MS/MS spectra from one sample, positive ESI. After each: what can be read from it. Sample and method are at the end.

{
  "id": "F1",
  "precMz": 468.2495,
  "ions": [[145.0272,26,"C9H5O2+"],[147.0429,52,"C9H7O2+"],[177.0546,100],[178.0574,16],[204.1010,31,"C12H14NO2+"],[234.1116,38,"C13H16NO3+"],[292.2016,21,"C16H26N3O2+"],[305.1860,11,"C17H25N2O3+"],[322.2119,25,"C17H28N3O3+"],[468.2483,16,"C26H34N3O5+ precursor"]]
}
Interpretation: [M+H]+ of C26H33N3O5; a weak lead is COc1cc(C=CC(=O)NCCCCN(CCCN)C(=O)C=Cc2ccc(O)cc2)ccc1O or something close to it. Likely class: Cinnamic acids and derivatives. Retention 3.9 min.
Chance of each structure for C26H33N3O5 [M+H]+: COc1cc(C=CC(=O)NCCCCN(CCCN)C(=O)C=Cc2ccc(O)cc2)ccc1O (0.12); COc1cc(C=CC(=O)NCCCCNCCCNC(=O)C=Cc2ccc(O)cc2)ccc1O (0.11); COc1cc(C=CC(=O)N(CCCCN)CCCNC(=O)C=Cc2ccc(O)cc2)ccc1O (0.10); COc1cc(C=CC(=O)NCCCNCCCCNC(=O)C=Cc2ccc(O)cc2)ccc1O (0.05); something else (0.62)

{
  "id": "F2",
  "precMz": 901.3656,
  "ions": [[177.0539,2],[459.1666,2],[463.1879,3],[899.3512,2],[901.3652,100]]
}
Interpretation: Tentative composition C48H54N4NaO12+. Another ion of the same compound would help confirm this. Retention 5.0 min.

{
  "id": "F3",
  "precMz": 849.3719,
  "ions": [[147.0438,57,"C9H7O2+"],[177.0550,77],[261.1229,39,"C14H17N2O3+"],[291.1336,30,"C15H19N2O4+"],[325.1078,50,"C20H13N4O+"],[351.0865,58],[439.1858,100,"C24H27N2O6+"],[673.3240,48],[703.3326,40,"C38H47N4O9+"],[849.3707,52,"C47H53N4O11+ precursor"]]
}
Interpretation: C47H53N4O11+; most likely C47H52N4O11 as [M+H]+. No structure assigned. Retention 5.2 min.

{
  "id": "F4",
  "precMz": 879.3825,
  "ions": [[177.0541,100],[178.0575,10],[323.0915,32],[324.0949,7],[411.1915,19,"C23H27N2O5+"],[439.1861,53,"C24H27N2O6+"],[440.1900,12],[587.2393,12],[615.2343,46],[616.2361,18]]
}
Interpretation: C48H55N4O12+; most likely C48H54N4O12 as [M+H]+. No structure assigned. Retention 4.9 min.

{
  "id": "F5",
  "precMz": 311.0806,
  "ions": [[92.0499,12,"C6H6N+ (*c1ccc(N)cc1)"],[108.0449,40,"C6H6NO+"],[154.0609,9,"C6H8N3O2+ (*Nc1cc(OC)nc(OC)n1)"],[155.0676,8],[156.0108,35,"C6H6NO2S+ (*S(=O)(=O)c1ccc(N)cc1)"],[156.0765,100,"C6H10N3O2+ (*Nc1cc(OC)nc(OC)n1)"],[173.0578,8],[218.0233,10,"C6H8N3O4S+ (*S(=O)(=O)Nc1cc(OC)nc(OC)n1)"],[245.1040,10],[311.0813,15,"C12H15N4O4S+ precursor"]]
}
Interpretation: Likely Sulfadimethoxine, COc1cc(NS(=O)(=O)c2ccc(N)cc2)nc(OC)n1 (C12H14N4O4S, [M+H]+). Likely class: Benzene and substituted derivatives. Retention 4.4 min.
Chance of each structure for C12H14N4O4S [M+H]+: Sulfadimethoxine, COc1cc(NS(=O)(=O)c2ccc(N)cc2)nc(OC)n1 (0.79); sulphamoprine, COc1cc(OC)nc(NS(=O)(=O)c2ccc(N)cc2)n1 (0.09); Sulfadoxine, COc1ncnc(NS(=O)(=O)c2ccc(N)cc2)c1OC (0.05); something else (0.07)

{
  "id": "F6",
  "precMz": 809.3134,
  "ions": [[145.0279,8,"C9H5O2+"],[177.0541,100],[178.0579,11],[207.0649,67,"C11H11O4+"],[208.0682,7],[265.1540,41,"C14H21N2O3+"],[369.1163,7,"C17H21O9+"],[441.2015,23,"C24H29N2O6+"],[442.2049,8],[633.2659,12]]
}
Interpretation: Tentative composition C41H49N2O15+. Retention 4.8 min.

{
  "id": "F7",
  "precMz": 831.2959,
  "ions": [[177.0559,2],[462.1697,3,"C30H24NO4+"],[463.1831,21,"C24H28N2NaO6+"],[464.1898,9],[831.2935,100,"C41H48N2NaO15+ precursor"]]
}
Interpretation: Tentative composition C41H48N2NaO15+. Another ion of the same compound would help confirm this. Retention 4.8 min.

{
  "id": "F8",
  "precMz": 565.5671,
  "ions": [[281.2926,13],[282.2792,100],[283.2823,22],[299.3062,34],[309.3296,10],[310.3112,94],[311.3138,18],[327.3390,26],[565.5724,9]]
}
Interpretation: C36H73N2O2+; most likely C36H72N2O2 as [M+H]+. No structure assigned. Retention 8.8 min.

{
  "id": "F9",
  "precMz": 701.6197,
  "ions": [[131.0849,5,"C10H11+"],[355.2990,9,"C25H39O+"],[367.2995,5,"C26H39O+"],[384.3266,100,"C26H42NO+"],[385.3294,27],[386.3297,4],[401.3535,46,"C26H45N2O+"],[402.3578,14],[665.5996,27],[666.6007,13]]
}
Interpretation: Tentative composition C44H81N2O4+. Likely class: Fatty Acyls. Retention 9.6 min.
Chance of each structure for C44H80N2O4 [M+H]+: CCCCCCC(O)CCCCCCCCCCC(=O)NCc1cccc(CNC(=O)CCCCCCCCCCC(O)CCCCCC)c1 (0.28); CCCCCCC(O)CCCCCCCCCCC(=O)NCc1ccc(CNC(=O)CCCCCCCCCCC(O)CCCCCC)cc1 (0.17); CCCCCCCC(O)CCCCCCCCCC(=O)NCc1cccc(CNC(=O)CCCCCCCCCC(O)CCCCCCC)c1 (0.03); something else (0.52)

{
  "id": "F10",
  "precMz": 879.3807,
  "ions": [[177.0535,100],[265.1581,10,"C19H21O+"],[439.1852,38,"C24H27N2O6+"],[440.1892,18],[527.2868,18],[615.2340,31],[616.2381,16,"C31H38NO12+"],[703.3307,49,"C38H47N4O9+"],[704.3395,24],[879.3787,21,"C48H55N4O12+ precursor"]]
}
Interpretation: C48H55N4O12+; most likely C48H54N4O12 as [M+H]+. No structure assigned. Retention 5.0 min.

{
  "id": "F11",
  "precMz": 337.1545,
  "ions": [[117.0331,12,"C8H5O+"],[144.0803,17,"C10H10N+ (*CCc1c[nH]c2ccccc12)"],[145.0281,70,"C9H5O2+"],[146.0312,8],[149.0594,13,"C9H9O2+ (*C=Cc1ccc(O)c(OC)c1)"],[177.0543,100],[178.0576,10]]
}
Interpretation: Likely COc1cc(C=CC(=O)NCCc2c[nH]c3ccccc23)ccc1O (C20H20N2O3, [M+H]+). Retention 5.2 min.
Chance of each structure for C20H20N2O3 [M+H]+: COc1cc(C=CC(=O)NCCc2c[nH]c3ccccc23)ccc1O (0.75); something else (0.25)

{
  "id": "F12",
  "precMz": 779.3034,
  "ions": [[145.0281,10,"C9H5O2+"],[177.0544,100],[178.0573,11],[265.1544,27,"C14H21N2O3+"],[266.1577,4],[321.0994,3],[339.1080,3],[441.2029,19,"C24H29N2O6+"],[442.2063,4],[603.2528,5,"C30H39N2O11+"]]
}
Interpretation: C40H47N2O14+; most likely C40H46N2O14 as [M+H]+. No structure assigned. Likely class: Cinnamic acids and derivatives. Retention 4.8 min.

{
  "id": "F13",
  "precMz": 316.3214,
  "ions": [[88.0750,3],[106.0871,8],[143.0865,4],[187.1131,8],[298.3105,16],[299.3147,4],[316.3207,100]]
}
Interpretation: Tentative composition C19H42NO2+. A better scan would help confirm this. Retention 6.8 min.

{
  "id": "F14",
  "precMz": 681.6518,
  "ions": [[100.1117,8,"C6H14N+"],[364.3562,28,"C24H46NO+"],[365.3631,7],[381.3844,100,"C24H49N2O+"],[382.3875,25],[645.6289,69,"C42H81N2O2+ (2 H2O lost)"],[646.6310,37],[647.6393,8],[663.6365,5,"C42H83N2O3+ (H2O lost)"],[664.6417,5]]
}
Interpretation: [M+H]+ of C42H84N2O4; a weak lead is CCCCCCC(O)CCCCCCCCCCC(=O)NCCCCCCNC(=O)CCCCCCCCCCC(O)CCCCCC or something close to it. Likely class: Fatty Acyls. Retention 9.7 min.
Chance of each structure for C42H84N2O4 [M+H]+: CCCCCCC(O)CCCCCCCCCCC(=O)NCCCCCCNC(=O)CCCCCCCCCCC(O)CCCCCC (0.51); CCCCCCCCC(O)CCCCCCCCC(=O)NCCCCCCNC(=O)CCCCCCCCC(O)CCCCCCCC (0.04); something else (0.45)

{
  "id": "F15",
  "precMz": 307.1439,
  "ions": [[119.0485,22,"C8H7O+"],[144.0804,24,"C10H10N+"],[147.0433,100,"C9H7O2+"],[148.0453,10]]
}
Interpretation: [M+H]+ of C19H18N2O2; best candidate, uncertain: O=C(C=Cc1ccc(O)cc1)NCCc1c[nH]c2ccccc12. Likely class: Indoles and derivatives. Retention 5.1 min.
Chance of each structure for C19H18N2O2 [M+H]+: O=C(C=Cc1ccc(O)cc1)NCCc1c[nH]c2ccccc12 (0.57); O=C(C=Cc1ccc(O)cc1)NCCc1cc2ccccc2[nH]1 (0.03); something else (0.40)

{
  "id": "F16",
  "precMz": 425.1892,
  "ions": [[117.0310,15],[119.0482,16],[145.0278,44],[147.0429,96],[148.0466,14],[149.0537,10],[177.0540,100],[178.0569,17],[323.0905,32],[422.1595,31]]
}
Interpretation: Unassigned. Retention 4.9 min.

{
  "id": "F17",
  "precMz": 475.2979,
  "ions": [[147.1151,3],[251.0475,100],[252.0487,5],[307.1096,90,"C16H20O4P+"],[308.1108,13],[363.1719,90,"C20H28O4P+"],[364.1774,17],[419.2336,5,"C24H36O4P+ (C4H8 lost)"]]
}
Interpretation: C28H44O4P+; most likely C28H43O4P as [M+H]+. No structure assigned. Likely class: Organic phosphoric acids and derivatives. Retention 8.2 min.
Chance of each structure for C28H43O4P [M+H]+: bis(2,4-ditert-butylphenyl) hydrogen phosphate, CC(C)(C)c1ccc(OP(=O)(O)Oc2ccc(C(C)(C)C)cc2C(C)(C)C)c(C(C)(C)C)c1 (0.30); bis(2,6-ditert-butylphenyl) hydrogen phosphate, CC(C)(C)c1cccc(C(C)(C)C)c1OP(=O)(O)Oc1c(C(C)(C)C)cccc1C(C)(C)C (0.07); CC(C)(C)CC(C)(C)c1ccc(OP(=O)(O)Oc2ccc(C(C)(C)CC(C)(C)C)cc2)cc1 (0.04); bis(3,5-ditert-butylphenyl) hydrogen phosphate, CC(C)(C)c1cc(OP(=O)(O)Oc2cc(C(C)(C)C)cc(C(C)(C)C)c2)cc(C(C)(C)C)c1 (0.03); something else (0.56)

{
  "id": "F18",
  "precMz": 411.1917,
  "ions": [[117.0335,5,"C8H5O+"],[145.0279,40,"C9H5O2+"],[147.0429,44,"C9H7O2+ coumaroyl acylium"],[148.0473,4],[149.0571,5],[177.0544,100],[178.0579,12],[218.1173,5,"C13H16NO2+ (*CCCCNC(=O)C=Cc1ccc(O)cc1)"],[235.1437,11,"C13H19N2O2+ (*NCCCCNC(=O)C=Cc1ccc(O)cc1)"],[265.1526,7]]
}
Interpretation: Likely COc1cc(C=CC(=O)NCCCCNC(=O)C=Cc2ccc(O)cc2)ccc1O (C23H26N2O5, [M+H]+). Likely class: Cinnamic acids and derivatives. Retention 4.4 min.
Chance of each structure for C23H26N2O5 [M+H]+: COc1cc(C=CC(=O)NCCCCNC(=O)C=Cc2ccc(O)cc2)ccc1O (0.73); Coumaroyl feruloylputrescine, COc1cc(C=CC(=O)N(CCCCN)C(=O)C=Cc2ccc(O)cc2)ccc1O (0.04); something else (0.23)

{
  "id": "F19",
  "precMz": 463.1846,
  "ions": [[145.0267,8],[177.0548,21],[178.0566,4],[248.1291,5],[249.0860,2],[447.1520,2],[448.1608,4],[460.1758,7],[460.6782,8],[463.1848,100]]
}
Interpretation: [M+Na]+ of C24H28N2O6; best candidate, uncertain: Diferuloyl putrescine, COc1cc(C=CC(=O)NCCCCNC(=O)C=Cc2ccc(O)c(OC)c2)ccc1O. Retention 4.6 min.

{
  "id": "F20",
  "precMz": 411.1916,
  "ions": [[119.0477,6],[145.0282,32,"C9H5O2+"],[146.0288,4],[147.0432,48,"C9H7O2+ coumaroyl acylium"],[177.0543,100],[178.0567,8],[218.1175,5,"C13H16NO2+ (*CCCCNC(=O)C=Cc1ccc(O)cc1)"],[235.1460,8],[265.1570,10,"C19H21O+"]]
}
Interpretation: Likely COc1cc(C=CC(=O)NCCCCNC(=O)C=Cc2ccc(O)cc2)ccc1O (C23H26N2O5, [M+H]+). Likely class: Cinnamic acids and derivatives. Retention 4.4 min.
Chance of each structure for C23H26N2O5 [M+H]+: COc1cc(C=CC(=O)NCCCCNC(=O)C=Cc2ccc(O)cc2)ccc1O (0.72); Coumaroyl feruloylputrescine, COc1cc(C=CC(=O)N(CCCCN)C(=O)C=Cc2ccc(O)cc2)ccc1O (0.04); something else (0.24)

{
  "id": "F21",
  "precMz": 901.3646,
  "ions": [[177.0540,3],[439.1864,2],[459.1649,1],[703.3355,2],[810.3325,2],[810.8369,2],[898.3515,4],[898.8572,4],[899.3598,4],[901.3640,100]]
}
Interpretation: Tentative composition C48H54N4NaO12+. Another ion of the same compound would help confirm this. Retention 5.2 min.

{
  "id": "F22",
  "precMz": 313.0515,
  "ions": [[123.0790,14,"C6H9N3+•"],[124.0861,100,"C6H10N3+"],[126.0107,15,"C6H5ClN+"],[142.0049,98,"C6H5ClNO+"],[144.0011,24],[186.0322,62],[189.9722,39,"C6H5ClNO2S+"],[204.0433,88],[211.0977,37,"C12H11N4+"],[313.0509,30,"C12H14ClN4O2S+ precursor"]]
}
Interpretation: [M+H]+ of C12H13ClN4O2S; best candidate, uncertain: Cc1cc(C)nc(NS(=O)(=O)c2ccc(N)c(Cl)c2)n1. Likely class: Benzene and substituted derivatives. Retention 4.2 min.
Chance of each structure for C12H13ClN4O2S [M+H]+: Cc1cc(C)nc(NS(=O)(=O)c2ccc(N)c(Cl)c2)n1 (0.65); Cc1cc(C)nc(NS(=O)(=O)c2ccc(N)cc2Cl)n1 (0.05); something else (0.30)

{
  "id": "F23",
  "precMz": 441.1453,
  "ions": [[108.0443,26,"C6H6NO+"],[124.0867,41,"C6H10N3+ (*Nc1nc(C)cc(C)n1)"],[156.0093,16],[186.0326,34],[204.0443,55],[279.0945,10,"C17H15N2S+"],[286.0909,19,"C12H16NO7+"],[318.0619,11,"C10H14N4O6S+•"],[321.1004,11],[441.1452,100,"C18H25N4O7S+ precursor"]]
}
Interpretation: Likely Cc1cc(C)nc(NS(=O)(=O)c2ccc(NC3OC(CO)C(O)C(O)C3O)cc2)n1 (C18H24N4O7S, [M+H]+). Likely class: Benzene and substituted derivatives. Retention 1.0 min.
Chance of each structure for C18H24N4O7S [M+H]+: Cc1cc(C)nc(NS(=O)(=O)c2ccc(NC3OC(CO)C(O)C(O)C3O)cc2)n1 (0.75); something else (0.25)

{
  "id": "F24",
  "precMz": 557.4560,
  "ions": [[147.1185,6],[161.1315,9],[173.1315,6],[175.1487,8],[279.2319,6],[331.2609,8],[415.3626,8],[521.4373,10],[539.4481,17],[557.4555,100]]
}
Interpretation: Tentative composition C36H61O4+. Another ion of the same compound would help confirm this. Retention 7.1 min.

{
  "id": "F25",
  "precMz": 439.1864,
  "ions": [[147.0437,26,"C9H7O2+"],[177.0535,19],[201.0550,77,"C12H9O3+"],[204.1002,20],[256.0601,18,"C14H10NO4+"],[291.0659,18],[323.0916,100,"C19H15O5+"],[324.0931,27],[422.1591,45,"C24H24NO6+ (NH3 lost)"],[439.1851,19,"C24H27N2O6+ precursor"]]
}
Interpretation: C24H27N2O6+; most likely C24H26N2O6 as [M+H]+. No structure assigned. Retention 4.0 min.

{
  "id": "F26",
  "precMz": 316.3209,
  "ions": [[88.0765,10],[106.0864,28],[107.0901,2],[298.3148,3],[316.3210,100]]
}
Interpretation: The ion is C19H42NO2+. A better scan would help confirm this. Retention 6.7 min.

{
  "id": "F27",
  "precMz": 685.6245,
  "ions": [[105.0698,14,"C8H9+"],[131.0866,6],[384.3264,48,"C26H42NO+"],[385.3282,20],[386.3424,100,"C26H44NO+"],[387.3445,35],[401.3507,21,"C26H45N2O+"],[403.3683,15,"C26H47N2O+"],[404.3755,7],[667.6160,17]]
}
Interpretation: Tentative composition C44H81N2O3+. Retention 11.1 min.
Chance of each structure for C44H80N2O3 [M+H]+: CCCCCCCCCCCCCCCCCC(=O)NCc1cccc(CNC(=O)CCCCCCCCCCC(O)CCCCCC)c1 (0.26); something else (0.74)

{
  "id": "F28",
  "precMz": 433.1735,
  "ions": [[145.0266,4,"C7H6NaO2+"],[147.0434,22,"C9H7O2+"],[148.0456,3],[177.0546,9],[218.1160,4],[225.0708,3],[248.1297,3,"C17H16N2+•"],[430.1660,4],[430.6673,8],[433.1741,100,"C23H26N2NaO5+ precursor"]]
}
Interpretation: [M+Na]+ of C23H26N2O5; best candidate, uncertain: COc1cc(C=CC(=O)NCCCCNC(=O)C=Cc2ccc(O)cc2)ccc1O. Likely class: Cinnamic acids and derivatives. Another ion of the same compound would help confirm this. Retention 4.5 min.

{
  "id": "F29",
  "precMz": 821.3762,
  "ions": [[147.0438,26,"C9H7O2+"],[177.0542,100],[178.0578,10],[235.1436,71,"C13H19N2O2+"],[236.1449,13],[261.1236,11,"C14H17N2O3+"],[265.1543,69,"C14H21N2O3+"],[266.1605,8],[411.1915,88,"C23H27N2O5+"],[412.1948,25]]
}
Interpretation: Tentative composition C46H53N4O10+. Retention 4.5 min.

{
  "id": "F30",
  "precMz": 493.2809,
  "ions": [[119.0488,14,"C8H7O+"],[155.1167,19,"C8H15N2O+"],[229.2021,18,"C11H25N4O+"],[251.0685,22,"C14H9N3O2+•"],[265.0854,68,"C17H13O3+"],[266.0851,16],[322.1437,7,"C20H20NO3+"],[464.2524,13,"C27H34N3O4+ (CH3N lost)"],[476.2607,6],[493.2799,100,"C28H37N4O4+ precursor"]]
}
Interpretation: [M+H]+ of C28H36N4O4; a weak lead is O=C1C2c3cc(ccc3OC2c2ccc(O)cc2)C2CC(O)=NCCCN1CCCCNCCCN2 or something close to it. Retention 3.5 min.
Chance of each structure for C28H36N4O4 [M+H]+: O=C1C2c3cc(ccc3OC2c2ccc(O)cc2)C2CC(O)=NCCCN1CCCCNCCCN2 (0.35); O=C1CC2NCCCNCCCCN(CCCN1)C(=O)C=Cc1ccc(O)c(c1)Oc1ccc2cc1 (0.12); O=C1CC2NCCCNCCCCN(CCCN1)C(=O)C1c3c(cccc32)OC1c1ccc(O)cc1 (0.11); O=C1CC2NCCCCNCCCN(CCCN1)C(=O)C1c3cc2ccc3OC1c1ccc(O)cc1 (0.06); something else (0.36)

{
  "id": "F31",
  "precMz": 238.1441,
  "ions": [[109.0666,10],[119.0847,12,"C9H11+"],[135.1040,6],[136.1126,31,"C9H14N+"],[148.0749,26,"C9H10NO+ (C4H10O2 lost)"],[149.0822,5],[150.1299,12],[178.1226,100,"C11H16NO+ (C2H4O2 lost)"],[179.1251,10]]
}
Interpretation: C13H20NO3+; most likely C13H19NO3 as [M+H]+. No structure assigned. Retention 5.5 min.

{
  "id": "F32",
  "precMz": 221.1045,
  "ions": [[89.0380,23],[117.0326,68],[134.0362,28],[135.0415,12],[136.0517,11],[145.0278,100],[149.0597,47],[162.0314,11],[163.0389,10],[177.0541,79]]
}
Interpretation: Probably not a sample metabolite as such: calcium adduct ion, CaC6H19N3O3+. Retention 4.6 min.

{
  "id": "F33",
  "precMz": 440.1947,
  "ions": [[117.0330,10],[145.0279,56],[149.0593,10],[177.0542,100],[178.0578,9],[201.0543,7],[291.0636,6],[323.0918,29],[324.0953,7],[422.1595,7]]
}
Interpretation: Likely metal adduct ion. Retention 4.9 min.

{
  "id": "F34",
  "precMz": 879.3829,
  "ions": [[177.0540,100],[291.1341,17,"C15H19N2O4+"],[325.1060,15,"C19H17O5+"],[351.0869,19],[439.1859,86,"C24H27N2O6+"],[440.1902,24],[615.2341,15],[703.3336,82],[704.3374,37],[879.3829,33,"C48H55N4O12+ precursor"]]
}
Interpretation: Tentative composition C48H55N4O12+. Retention 5.2 min.

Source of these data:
Source given for the study: food metagenome
MS platform: maXis
Run details: food source: plant; extract: ethanol-water (19:1); method: C18 reverse phase UHPLC, maXis Impact HD, ESI positive, LC-MS/MS; material: corn
Title: GFOP - Food - Italy - Italy plate1
